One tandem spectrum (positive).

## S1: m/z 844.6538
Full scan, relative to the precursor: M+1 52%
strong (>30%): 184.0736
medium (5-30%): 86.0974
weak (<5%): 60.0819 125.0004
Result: Ion formula probably C49H92NNaO6P+. This ion alone may not settle the call. RT 174 s. Collision energy 30.

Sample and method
Organism: Homo sapiens
Mass spectrometer: Thermo Q Exactive Orbitrap
Extract: methanol
Method: reversed-phase C18, positive mode
Clinical group: healthy control
Material: whole blood
This injection: sample source: Whole blood; chromatography: Reversed phase; Phenomenex Kinetex C18 (30 x 2.1mm,1.7um)
Data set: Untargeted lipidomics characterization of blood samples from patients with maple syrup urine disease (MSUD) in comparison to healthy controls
